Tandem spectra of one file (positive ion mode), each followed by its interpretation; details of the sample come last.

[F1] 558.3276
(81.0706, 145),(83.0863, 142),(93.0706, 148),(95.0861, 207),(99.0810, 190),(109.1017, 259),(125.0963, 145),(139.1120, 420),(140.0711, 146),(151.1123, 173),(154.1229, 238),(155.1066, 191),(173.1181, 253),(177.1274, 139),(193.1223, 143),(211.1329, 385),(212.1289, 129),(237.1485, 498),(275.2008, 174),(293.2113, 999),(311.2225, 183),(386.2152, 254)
Ranked ion formulas (unconfirmed): C28H48NO10+, score 0.79. If C28H48NO10+: fragment formulas: 311.2225 C18H31O4+, 293.2113 C18H29O3+, 275.2008 C18H27O2+, 237.1485 C14H21O3+, 212.1289 C11H18NO3+, 211.1329 C12H19O3+, 193.1223 C12H17O2+, 177.1274 C12H17O+, 173.1181 C9H17O3+, 155.1066 C9H15O2+, 154.1229 C9H16NO+, 151.1123 C10H15O+, 139.1120 C9H15O+, 125.0963 C8H13O+, 109.1017 C8H13+, 99.0810 C6H11O+, 95.0861 C7H11+, 93.0706 C7H9+, 83.0863 C6H11+, 81.0706 C6H9+. Retention time: 5.0 min.

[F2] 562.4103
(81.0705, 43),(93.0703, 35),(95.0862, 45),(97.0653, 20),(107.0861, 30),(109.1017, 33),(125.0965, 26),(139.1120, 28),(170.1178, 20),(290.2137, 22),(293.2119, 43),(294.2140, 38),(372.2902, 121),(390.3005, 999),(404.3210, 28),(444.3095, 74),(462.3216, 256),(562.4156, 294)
Ranked ion formulas (unconfirmed): C33H56NO6+, score 0.83. If C33H56NO6+: fragment formulas: 462.3216 C27H44NO5+, 390.3005 C24H40NO3+, 372.2902 C24H38NO2+, 293.2119 C18H29O3+, 95.0862 C7H11+, 81.0705 C6H9+. Retention time: 5.1 min.

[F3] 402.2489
(88.0401, 66) C3H6NO2+,(95.0861, 142) C7H11+,(99.0810, 77) C6H11O+,(107.0495, 77) C7H7O+,(109.1014, 111) C8H13+,(112.1126, 150) C7H14N+,(116.1073, 731) C6H14NO+,(126.0918, 99) C7H12NO+,(128.0709, 157) C6H10NO2+,(135.0446, 98) C8H7O2+,(137.0964, 73) C9H13O+,(152.0707, 74) C8H10NO2+,(153.0547, 67) C8H9O3+,(154.1229, 70) C9H16NO+,(170.0813, 363) C8H12NO3+,(171.0652, 60) C8H11O4+,(172.1335, 401) C9H18NO2+,(188.0919, 198) C8H14NO4+,(226.1437, 76) C12H20NO3+ (loss of C8H16O4),(268.1544, 121) C14H22NO4+ (loss of C6H14O3),(270.2066, 999) C15H28NO3+ (loss of C5H8O4),(286.1651, 922) C14H24NO5+ (loss of C6H12O2)
Best ion formula, uncertain: C20H36NO7+. Retention time: 5.1 min.

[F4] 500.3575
(81.0706, 64) C6H9+,(83.0862, 45) C6H11+,(93.0706, 49) C7H9+,(95.0862, 57) C7H11+,(107.0862, 48) C8H11+,(109.1016, 97) C8H13+,(119.0862, 46) C9H11+,(125.0965, 50) C8H13O+,(139.1118, 92) C9H15O+,(151.1125, 47) C10H15O+,(154.1232, 81) C9H16NO+,(155.1069, 73) C9H15O2+,(172.1335, 169) C9H18NO2+,(173.1178, 83) C9H17O3+,(182.1544, 82) C11H20NO+,(196.1335, 64) C11H18NO2+,(214.1439, 189) C11H20NO3+,(293.2121, 63) C18H29O3+,(298.2390, 75) C17H32NO3+,(464.3388, 77) C27H46NO5+ (loss of 2 H2O),(482.3495, 161) C27H48NO6+ (loss of H2O),(500.3599, 999) precursor
Best ion formula, uncertain: C27H50NO7+. This scan alone may not settle the call. Retention time: 4.5 min.

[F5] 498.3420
(81.0341, 113) C5H5O+,(81.0706, 80) C6H9+,(83.0860, 120) C6H11+,(95.0498, 107) C6H7O+,(109.1016, 65) C8H13+,(111.0808, 66) C7H11O+,(119.0860, 67) C9H11+,(126.0224, 110),(133.1013, 65),(139.1120, 89) C9H15O+,(149.0965, 67) C10H13O+,(163.1117, 64) C11H15O+,(170.1177, 253) C9H16NO2+,(175.1120, 89) C12H15O+,(193.1226, 362) C12H17O2+,(209.1327, 68) C16H17+,(211.1331, 999) C12H19O3+,(293.2112, 512) C18H29O3+,(319.2412, 65),(337.2520, 157),(462.2663, 230),(498.3431, 325) precursor
Best ion formula, uncertain: C27H48NO7+. This scan alone may not settle the call. Retention time: 5.0 min.

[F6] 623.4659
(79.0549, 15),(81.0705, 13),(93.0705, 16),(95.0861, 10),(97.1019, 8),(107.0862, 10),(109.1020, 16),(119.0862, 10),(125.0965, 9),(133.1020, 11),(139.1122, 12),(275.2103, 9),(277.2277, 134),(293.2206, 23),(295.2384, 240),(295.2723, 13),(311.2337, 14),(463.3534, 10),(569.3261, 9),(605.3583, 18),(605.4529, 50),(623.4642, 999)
Low-mass fragments fit 109.1020 C8H13+, 93.0705 C7H9+, 81.0705 C6H9+, 79.0549 C6H7+. Ranked ion formulas (unconfirmed): C32H67N2O7S+, score 0.09. Retention time: 5.1 min.

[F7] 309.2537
(79.0548, 33) C6H7+,(81.0705, 67) C6H9+,(93.0704, 53) C7H9+,(105.0702, 48) C8H9+,(107.0859, 50) C8H11+,(119.0858, 44) C9H11+ (loss of C9H22N2O2),(121.1013, 34),(123.0807, 40) C8H11O+ (loss of C10H22N2O),(125.0964, 34) C8H13O+ (loss of C10H20N2O),(131.0857, 44) C10H11+ (loss of C8H22N2O2),(133.1014, 34),(149.0962, 36) C10H13O+ (loss of C8H20N2O),(153.0912, 41) C9H13O2+ (loss of C9H20N2),(165.1273, 33) C11H17O+ (loss of C7H16N2O),(175.1119, 33),(177.0912, 35),(193.1224, 59) C12H17O2+ (loss of C6H16N2),(245.1900, 41) C17H25O+ (loss of CH8N2O),(273.1849, 104),(291.1956, 193),(291.2432, 242) C18H31N2O+ (loss of H2O),(309.2537, 999) precursor
Best ion formula, uncertain: C18H33N2O2+. Retention time: 4.5 min.

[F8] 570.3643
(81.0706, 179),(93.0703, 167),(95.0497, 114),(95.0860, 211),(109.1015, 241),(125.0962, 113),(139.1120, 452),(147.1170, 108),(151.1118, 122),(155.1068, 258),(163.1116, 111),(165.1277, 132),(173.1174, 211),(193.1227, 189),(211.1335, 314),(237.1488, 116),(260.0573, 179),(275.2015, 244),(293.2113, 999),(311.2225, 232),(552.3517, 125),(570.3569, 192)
Ranked ion formulas (unconfirmed): C30H52NO9+, score 0.88. The first would be C30H51NO9 as [M+H]+. If C30H52NO9+: main product ions: 311.2225 C18H31O4+, 293.2113 C18H29O3+, 275.2015 C18H27O2+, 237.1488 C14H21O3+, 211.1335 C12H19O3+, 193.1227 C12H17O2+, 173.1174 C9H17O3+, 165.1277 C11H17O+, 163.1116 C11H15O+, 155.1068 C9H15O2+, 151.1118 C10H15O+, 147.1170 C11H15+, 139.1120 C9H15O+, 125.0962 C8H13O+, 109.1015 C8H13+, 95.0860 C7H11+, 95.0497 C6H7O+, 93.0703 C7H9+, 81.0706 C6H9+. Retention time: 5.2 min.

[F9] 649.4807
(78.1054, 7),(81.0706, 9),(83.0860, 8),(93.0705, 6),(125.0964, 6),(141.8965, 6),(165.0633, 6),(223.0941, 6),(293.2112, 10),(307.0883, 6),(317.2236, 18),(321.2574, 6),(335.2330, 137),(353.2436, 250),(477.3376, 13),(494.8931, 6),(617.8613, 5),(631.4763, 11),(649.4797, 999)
Ranked ion formulas (unconfirmed): C34H69N2O7S+, score 0.16. Retention time: 5.3 min.

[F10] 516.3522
(81.0707, 92) C6H9+,(95.0863, 56) C7H11+,(109.1016, 153) C8H13+,(137.0966, 52) C9H13O+,(138.1284, 92) C9H16N+,(139.1123, 131) C9H15O+,(155.1073, 98) C9H15O2+,(170.1184, 134) C9H16NO2+,(173.1180, 104) C9H17O3+,(187.1444, 52),(188.1285, 374) C9H18NO3+,(194.1185, 59) C11H16NO2+,(210.1496, 55) C12H20NO2+,(212.1284, 159) C11H18NO3+,(230.1386, 246) C11H20NO4+,(293.2127, 77) C18H29O3+,(308.2225, 100) C18H30NO3+,(326.2328, 159) C18H32NO4+ (loss of C9H18O4),(342.2641, 60) C19H36NO4+ (loss of C8H14O4),(480.3311, 62),(498.3463, 317),(516.3574, 999) precursor
Best ion formula, uncertain: C27H50NO8+. Retention time: 4.4 min.

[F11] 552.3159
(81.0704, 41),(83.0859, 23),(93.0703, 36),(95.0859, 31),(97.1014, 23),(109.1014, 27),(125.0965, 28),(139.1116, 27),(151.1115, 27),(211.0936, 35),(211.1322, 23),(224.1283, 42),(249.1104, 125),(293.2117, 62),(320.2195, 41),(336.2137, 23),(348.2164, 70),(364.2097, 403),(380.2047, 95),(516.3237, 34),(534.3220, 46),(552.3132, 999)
Low-mass fragments fit 125.0965 C8H13O+, 109.1014 C8H13+, 97.1014 C7H13+, 95.0859 C7H11+, 93.0703 C7H9+, 83.0859 C6H11+, 81.0704 C6H9+. Retention time: 5.2 min.

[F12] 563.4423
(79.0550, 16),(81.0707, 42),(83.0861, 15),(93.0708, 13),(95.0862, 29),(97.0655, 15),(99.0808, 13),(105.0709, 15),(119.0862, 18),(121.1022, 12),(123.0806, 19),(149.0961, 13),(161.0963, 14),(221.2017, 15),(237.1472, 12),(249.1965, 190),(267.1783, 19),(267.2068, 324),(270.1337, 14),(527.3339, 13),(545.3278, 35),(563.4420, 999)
Low-mass fragments fit 123.0806 C8H11O+, 119.0862 C9H11+, 95.0862 C7H11+. Retention time: 5.5 min.

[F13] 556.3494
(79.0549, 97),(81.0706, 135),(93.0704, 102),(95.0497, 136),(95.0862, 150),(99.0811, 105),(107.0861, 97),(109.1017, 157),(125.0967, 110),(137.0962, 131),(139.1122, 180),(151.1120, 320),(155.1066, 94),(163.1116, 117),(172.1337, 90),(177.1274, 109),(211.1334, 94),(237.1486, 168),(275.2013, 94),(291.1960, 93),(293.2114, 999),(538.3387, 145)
Ranked ion formulas (unconfirmed): C29H50NO9+, score 0.56. The first would be C29H49NO9 as [M+H]+. If C29H50NO9+: peaks explained: 538.3387 C29H48NO8+, 293.2114 C18H29O3+, 291.1960 C18H27O3+, 275.2013 C18H27O2+, 237.1486 C14H21O3+, 211.1334 C12H19O3+, 177.1274 C12H17O+, 172.1337 C9H18NO2+, 163.1116 C11H15O+, 155.1066 C9H15O2+, 151.1120 C10H15O+, 139.1122 C9H15O+, 137.0962 C9H13O+, 125.0967 C8H13O+, 109.1017 C8H13+, 107.0861 C8H11+, 99.0811 C6H11O+, 95.0862 C7H11+, 95.0497 C6H7O+, 93.0704 C7H9+, 81.0706 C6H9+, 79.0549 C6H7+. Retention time: 5.1 min.

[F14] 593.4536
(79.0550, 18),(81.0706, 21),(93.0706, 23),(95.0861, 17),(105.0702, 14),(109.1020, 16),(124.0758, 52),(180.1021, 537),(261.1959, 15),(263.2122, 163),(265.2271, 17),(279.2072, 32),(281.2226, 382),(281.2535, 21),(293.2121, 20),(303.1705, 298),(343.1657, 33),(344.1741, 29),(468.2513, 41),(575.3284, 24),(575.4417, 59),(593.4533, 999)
Low-mass fragments fit 124.0758 C7H10NO+. Ranked ion formulas (unconfirmed): C34H61N2O6+, score 0.42. Retention time: 5.2 min.

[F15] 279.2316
(79.0549, 115) C6H7+,(81.0706, 668) C6H9+ (loss of C12H22O2),(93.0705, 178) C7H9+ (loss of C11H22O2),(95.0861, 808) C7H11+ (loss of C11H20O2),(107.0860, 189) C8H11+ (loss of C10H20O2),(109.1017, 356) C8H13+ (loss of C10H18O2),(119.0858, 115) C9H11+ (loss of C9H20O2),(121.1019, 103),(123.1170, 179) C9H15+ (loss of C9H16O2),(131.0855, 119) C10H11+ (loss of C8H20O2),(133.1012, 132),(137.1327, 143) C10H17+ (loss of C8H14O2),(147.1168, 111) C11H15+ (loss of C7H16O2),(149.0233, 133),(149.1327, 129) C11H17+ (loss of C7H14O2),(165.0911, 180) C10H13O2+ (loss of C8H18),(173.1322, 126),(213.9225, 112),(214.9235, 110),(219.0574, 120),(261.2212, 141) C18H29O+ (loss of H2O),(279.2314, 999) precursor
Likely the lipid FA 18:3 (C18H30O2, [M+H]+). Retention time: 4.9 min.

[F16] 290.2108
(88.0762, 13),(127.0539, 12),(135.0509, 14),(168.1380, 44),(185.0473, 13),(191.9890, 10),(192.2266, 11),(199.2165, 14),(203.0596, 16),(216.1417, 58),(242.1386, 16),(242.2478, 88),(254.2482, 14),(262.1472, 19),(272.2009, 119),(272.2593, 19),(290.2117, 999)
Precursor loses H2O to 272.2009. Low-mass fragments fit 88.0762 C4H10NO+. Retention time: 4.8 min.

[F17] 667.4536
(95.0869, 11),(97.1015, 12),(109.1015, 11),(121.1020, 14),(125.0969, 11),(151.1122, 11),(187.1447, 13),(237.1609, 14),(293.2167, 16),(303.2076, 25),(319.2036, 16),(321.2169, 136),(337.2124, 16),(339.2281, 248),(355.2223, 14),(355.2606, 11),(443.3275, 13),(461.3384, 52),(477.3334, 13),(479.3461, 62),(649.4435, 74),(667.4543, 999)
Precursor loses H2O to 649.4435. Retention time: 4.9 min.

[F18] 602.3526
(79.0550, 67) C6H7+,(81.0708, 64) C6H9+,(93.0706, 82) C7H9+,(97.1019, 86) C7H13+,(107.0861, 94) C8H11+,(121.1014, 63),(125.0965, 70) C8H13O+,(170.1178, 168) C9H16NO2+,(182.1544, 79) C11H20NO+,(184.1336, 199) C10H18NO2+,(191.1071, 91) C12H15O2+,(208.1336, 67) C12H18NO2+,(209.1173, 78) C12H17O3+,(226.1437, 245) C12H20NO3+,(227.1288, 137) C12H19O4+,(237.1493, 65) C14H21O3+,(293.2122, 68) C18H29O3+,(336.2184, 124) C19H30NO4+,(354.2280, 156) C19H32NO5+,(378.2274, 265) C21H32NO5+,(396.2383, 999) C21H34NO6+,(414.2487, 663) C21H36NO7+ (loss of C9H16O4)
Best ion formula, uncertain: C30H52NO11+. Retention time: 5.0 min.

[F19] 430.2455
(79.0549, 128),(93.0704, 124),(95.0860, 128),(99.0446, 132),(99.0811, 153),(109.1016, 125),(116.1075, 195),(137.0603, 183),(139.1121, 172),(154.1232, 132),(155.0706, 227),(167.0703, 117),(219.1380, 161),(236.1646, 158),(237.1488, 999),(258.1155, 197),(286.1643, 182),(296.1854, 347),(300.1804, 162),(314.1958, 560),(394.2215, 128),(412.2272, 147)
Low-mass fragments fit 155.0706 C8H11O3+, 154.1232 C9H16NO+, 139.1121 C9H15O+, 137.0603 C8H9O2+, 116.1075 C6H14NO+, 109.1016 C8H13+, 99.0811 C6H11O+, 99.0446 C5H7O2+, 95.0860 C7H11+, 93.0704 C7H9+, 79.0549 C6H7+. Retention time: 4.5 min.

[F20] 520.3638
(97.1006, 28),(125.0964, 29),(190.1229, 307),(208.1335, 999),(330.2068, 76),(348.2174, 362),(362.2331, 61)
Ranked ion formulas (unconfirmed): C30H50NO6+, score 0.78. If C30H50NO6+: main product ions: 362.2331 C21H32NO4+, 348.2174 C20H30NO4+, 330.2068 C20H28NO3+, 208.1335 C12H18NO2+, 190.1229 C12H16NO+. Retention time: 4.5 min.

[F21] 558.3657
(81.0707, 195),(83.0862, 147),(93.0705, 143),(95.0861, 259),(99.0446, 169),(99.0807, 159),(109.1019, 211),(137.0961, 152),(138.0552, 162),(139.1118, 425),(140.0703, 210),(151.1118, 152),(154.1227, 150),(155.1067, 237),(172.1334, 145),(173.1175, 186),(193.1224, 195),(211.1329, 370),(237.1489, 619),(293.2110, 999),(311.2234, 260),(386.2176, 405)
Low-mass fragments fit 173.1175 C9H17O3+, 172.1334 C9H18NO2+, 155.1067 C9H15O2+, 154.1227 C9H16NO+, 151.1118 C10H15O+, 139.1118 C9H15O+, 138.0552 C7H8NO2+, 137.0961 C9H13O+, 109.1019 C8H13+, 99.0807 C6H11O+, 99.0446 C5H7O2+, 95.0861 C7H11+, 93.0705 C7H9+, 83.0862 C6H11+. Retention time: 5.0 min.

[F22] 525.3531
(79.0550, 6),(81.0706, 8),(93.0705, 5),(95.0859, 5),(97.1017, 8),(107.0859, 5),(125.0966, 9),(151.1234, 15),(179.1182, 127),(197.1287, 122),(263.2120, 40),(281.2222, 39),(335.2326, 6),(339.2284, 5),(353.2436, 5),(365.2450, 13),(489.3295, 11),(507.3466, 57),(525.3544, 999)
Low-mass fragments fit 151.1234 C9H15N2+, 125.0966 C8H13O+, 97.1017 C7H13+, 81.0706 C6H9+. Retention time: 4.4 min.

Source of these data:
Sample origin: Mus musculus
Acquired on: Q Exactive
Extract: methanol-water (4:1)
Time: day 75
Material: feces
Method: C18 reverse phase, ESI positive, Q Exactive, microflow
Treatment: iron-supplemented diet (0.6% Fe)
Diet phase: returned to normal diet
Health: healthy
Study: 09182020 Mouse diet study microflow
